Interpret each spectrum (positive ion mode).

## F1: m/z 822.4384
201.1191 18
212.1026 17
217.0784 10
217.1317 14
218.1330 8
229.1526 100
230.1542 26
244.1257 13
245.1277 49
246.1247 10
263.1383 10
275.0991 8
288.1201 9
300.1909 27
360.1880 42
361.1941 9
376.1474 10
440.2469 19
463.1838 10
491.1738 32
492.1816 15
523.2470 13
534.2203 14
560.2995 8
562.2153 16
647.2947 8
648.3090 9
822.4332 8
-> Likely formula C42H59N7O10 ([M+H]+, ion C42H60N7O10+). This scan alone may not settle the call. Confidence 0.78. tR 4.3 min.
Peak assignments: 217.1317 C13H17N2O+; 229.1526 C11H21N2O3+; 244.1257 C10H18N3O4+; 245.1277 C14H17N2O2+; 246.1247 C18H16N+; 463.1838 C26H27N2O6+; 822.4332 precursor
Ranked candidates for C42H59N7O10 [M+H]+: CC(C)CC(NC(=O)C(N)CO)C(=O)NC(C(=O)NC(Cc1ccc(O)cc1)C(=O)N1CCCC1C(=O)NC(Cc1ccccc1)C(=O)N1CCCC1C(=O)O)C(C)C (in silico): 0.08; CCC(C)C(NC(=O)C(N)CO)C(=O)NC(C(=O)NC(Cc1ccc(O)cc1)C(=O)N1CCCC1C(=O)NC(Cc1ccccc1)C(=O)N1CCCC1C(=O)O)C(C)C (in silico): 0.03; other: 0.89

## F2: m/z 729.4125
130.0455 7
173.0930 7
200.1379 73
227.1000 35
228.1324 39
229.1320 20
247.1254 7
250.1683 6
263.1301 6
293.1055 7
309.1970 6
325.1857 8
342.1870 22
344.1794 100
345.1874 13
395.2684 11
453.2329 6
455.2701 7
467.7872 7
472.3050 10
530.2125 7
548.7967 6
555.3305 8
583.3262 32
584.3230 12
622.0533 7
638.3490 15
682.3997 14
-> Precursor loses C3H9NO2 to 638.3490. No formula scored well. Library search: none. tR 4.7 min.

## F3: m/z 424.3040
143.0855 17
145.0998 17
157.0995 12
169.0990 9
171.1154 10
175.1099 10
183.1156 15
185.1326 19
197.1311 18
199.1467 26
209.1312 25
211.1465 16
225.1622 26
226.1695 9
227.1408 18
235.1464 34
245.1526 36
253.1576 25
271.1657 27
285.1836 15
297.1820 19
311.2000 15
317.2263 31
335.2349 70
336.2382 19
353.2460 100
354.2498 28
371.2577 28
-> [M+NH4]+ of C24H38O5; best candidate, uncertain: 7-Ketodeoxycholic acid, CC(CCC(=O)O)C1CCC2C3C(=O)CC4CC(O)CCC4(C)C3CC(O)C12C. Class: Steroids and steroid derivatives. Confidence 0.64. tR 5.1 min.
Peak assignments: 143.0855 C11H11+; 145.0998 C11H13+; 157.0995 C12H13+; 169.0990 C13H13+; 171.1154 C13H15+; 175.1099 C12H15O+; 183.1156 C14H15+; 197.1311 C15H17+; 199.1467 C15H19+; 209.1312 C16H17+; 211.1465 C16H19+; 225.1622 C17H21+; 227.1408 C16H19O+; 311.2000 C21H27O2+; 317.2263 C17H33O5+; 335.2349 C24H31O+; 353.2460 C24H33O2+; 371.2577 C24H35O3+
Ranked candidates for C24H38O5 [M+NH4]+: 7-Ketodeoxycholic acid, CC(CCC(=O)O)C1CCC2C3C(=O)CC4CC(O)CCC4(C)C3CC(O)C12C: 0.64; other: 0.36

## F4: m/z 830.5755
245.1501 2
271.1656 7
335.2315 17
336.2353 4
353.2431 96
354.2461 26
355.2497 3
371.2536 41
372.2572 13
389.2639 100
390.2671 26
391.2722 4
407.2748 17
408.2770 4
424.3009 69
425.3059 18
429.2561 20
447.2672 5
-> Likely 3-alpha-7-beta-12-keto, CC(CCC(=O)O)C1CCC2C3C(O)CC4CC(O)CCC4(C)C3CC(=O)C12C (C24H38O5, [2M+NH4]+). This ion alone may not settle the call. Confidence 0.70. tR 5.1 min.
Peak assignments: 271.1656 C18H23O2+; 335.2315 C24H31O+; 353.2431 C24H33O2+; 371.2536 C24H35O3+; 389.2639 C24H37O4+; 407.2748 C24H39O5+; 424.3009 C24H42NO5+

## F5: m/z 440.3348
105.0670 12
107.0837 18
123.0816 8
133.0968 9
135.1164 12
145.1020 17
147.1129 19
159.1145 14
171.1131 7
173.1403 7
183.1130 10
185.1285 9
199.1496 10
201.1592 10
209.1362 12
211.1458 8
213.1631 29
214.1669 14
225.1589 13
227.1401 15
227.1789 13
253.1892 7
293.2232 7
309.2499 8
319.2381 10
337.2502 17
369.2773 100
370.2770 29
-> [M+NH4]+ of C25H42O5; probably Cholic Acid, Methyl Ester, COC(=O)CCC(C)C1CCC2C3C(O)CC4CC(O)CCC4(C)C3CC(O)C12C or a near isomer. Class: Steroids and steroid derivatives. Confidence 0.82. tR 6.2 min.
Peak assignments: 107.0837 C8H11+; 135.1164 C10H15+; 159.1145 C12H15+; 209.1362 C9H21O5+; 211.1458 C16H19+; 213.1631 C16H21+; 227.1401 C16H19O+; 227.1789 C17H23+; 293.2232 C22H29+; 337.2502 C24H33O+; 369.2773 C25H37O2+
Ranked candidates for C25H42O5 [M+NH4]+: Cholic Acid, Methyl Ester, COC(=O)CCC(C)C1CCC2C3C(O)CC4CC(O)CCC4(C)C3CC(O)C12C: 0.08; COC(=O)CCC(C)C1CC(O)C2C3C(O)CC4CC(O)CCC4(C)C3CCC12C: 0.06; other: 0.86

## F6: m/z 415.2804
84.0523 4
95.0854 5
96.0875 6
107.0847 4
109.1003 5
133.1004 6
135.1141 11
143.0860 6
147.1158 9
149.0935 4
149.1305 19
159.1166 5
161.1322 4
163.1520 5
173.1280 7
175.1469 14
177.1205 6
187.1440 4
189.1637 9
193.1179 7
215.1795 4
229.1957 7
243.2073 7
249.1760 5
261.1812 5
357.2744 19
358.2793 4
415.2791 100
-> Ion formula probably C24H40NaO4+. Class: Steroids and steroid derivatives. Confidence 0.84. tR 6.2 min.
Peak assignments: 95.0854 C7H11+; 107.0847 C8H11+; 109.1003 C8H13+; 133.1004 C10H13+; 147.1158 C11H15+; 149.1305 C11H17+; 159.1166 C12H15+; 161.1322 C12H17+; 175.1469 C13H19+; 189.1637 C14H21+; 193.1179 C10H18NaO2+; 415.2791 precursor
Ranked candidates for C24H40O4 [M+Na]+: Hyodeoxycholic acid, CC(CCC(=O)O)C1CCC2C3CC(O)C4CC(O)CCC4(C)C3CCC12C: 0.11; Deoxycholic acid, CC(CCC(=O)O)C1CCC2C3CCC4CC(O)CCC4(C)C3CC(O)C12C: 0.04; other: 0.85

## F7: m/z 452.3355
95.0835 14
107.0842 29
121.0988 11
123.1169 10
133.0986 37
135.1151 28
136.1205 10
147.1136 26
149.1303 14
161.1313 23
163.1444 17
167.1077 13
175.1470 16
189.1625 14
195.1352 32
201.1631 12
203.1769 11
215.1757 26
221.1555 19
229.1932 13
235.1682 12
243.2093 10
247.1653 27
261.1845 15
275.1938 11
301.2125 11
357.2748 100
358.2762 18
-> Likely formula C26H42O5 ([M+NH4]+, ion C26H46NO5+). Class: Steroids and steroid derivatives. This scan alone may not settle the call. Confidence 0.90. tR 6.3 min.
Peak assignments: 95.0835 C7H11+; 107.0842 C8H11+; 121.0988 C9H13+; 123.1169 C9H15+; 133.0986 C10H13+; 135.1151 C10H15+; 149.1303 C11H17+; 161.1313 C12H17+; 175.1470 C13H19+; 189.1625 C14H21+; 195.1352 C12H19O2+; 201.1631 C15H21+; 203.1769 C15H23+; 215.1757 C16H23+; 229.1932 C17H25+; 235.1682 C15H23O2+; 243.2093 C18H27+; 247.1653 C16H23O2+; 261.1845 C17H25O2+; 357.2748 C24H37O2+
Ranked candidates for C26H42O5 [M+NH4]+: CC(=O)OC1CCC2(C)C(CCC3C2CC(O)C2(C)C(C(C)CCC(=O)O)CCC32)C1: 0.13; CC(=O)OC1CCC2(C)C(C1)CC(O)C1C2CCC2(C)C(C(C)CCC(=O)O)CCC12: 0.09; CC(=O)OC1CC2C(CCC3CC(O)CCC32C)C2CCC(C(C)CCC(=O)O)C12C: 0.08; CC(=O)OC1CC2CC(O)CCC2(C)C2CCC3(C)C(C(C)CCC(=O)O)CCC3C12: 0.03; other: 0.67

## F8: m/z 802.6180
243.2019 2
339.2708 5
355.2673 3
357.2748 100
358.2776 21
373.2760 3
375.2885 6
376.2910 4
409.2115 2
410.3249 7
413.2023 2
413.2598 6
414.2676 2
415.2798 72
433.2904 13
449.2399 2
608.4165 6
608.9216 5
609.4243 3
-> Ion formula probably C48H84NO8+. This ion alone may not settle the call. Confidence 0.78. tR 6.3 min.
Peak assignments: 357.2748 C24H37O2+; 410.3249 C24H44NO4+; 415.2798 C26H39O4+; 433.2904 C26H41O5+

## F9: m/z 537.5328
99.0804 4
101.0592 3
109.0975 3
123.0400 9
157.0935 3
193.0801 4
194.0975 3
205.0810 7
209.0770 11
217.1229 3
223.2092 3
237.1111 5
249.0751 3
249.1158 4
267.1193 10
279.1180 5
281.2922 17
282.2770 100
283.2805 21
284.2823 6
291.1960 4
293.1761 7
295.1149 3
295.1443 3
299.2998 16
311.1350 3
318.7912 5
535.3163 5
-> Likely formula C34H68N2O2 ([M+H]+, ion C34H69N2O2+). This scan alone may not settle the call. Confidence 0.71. tR 10.5 min.
Peak assignments: 281.2922 C18H37N2+; 282.2770 C18H36NO+
Ranked candidates for C34H68N2O2 [M+H]+: N-[2-(hexadecanoylamino)ethyl]hexadecanamide, CCCCCCCCCCCCCCCC(=O)NCCNC(=O)CCCCCCCCCCCCCCC: 0.25; 2-hexyl-N-[2-(2-hexyldecanoylamino)ethyl]decanamide, CCCCCCCCC(CCCCCC)C(=O)NCCNC(=O)C(CCCCCC)CCCCCCCC: 0.03; other: 0.72

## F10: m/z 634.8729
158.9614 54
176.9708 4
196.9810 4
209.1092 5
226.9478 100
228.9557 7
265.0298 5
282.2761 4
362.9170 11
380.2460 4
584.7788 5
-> Reads as inorganic or metal-containing ion. Confidence 0.80. tR 13.2 min.

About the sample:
Source: Mus musculus
MS platform: maXis
Preparation in this study: Fecal cultures exposed to bile acid conjugates, extracted, and analysed by LC-MS/MS on a Bruker maXis qTOF.
Method: LC-MS maXis
Treatment: Gly-conjugated bile acid
Dose: 25 uM
Material: fecal culture
Study: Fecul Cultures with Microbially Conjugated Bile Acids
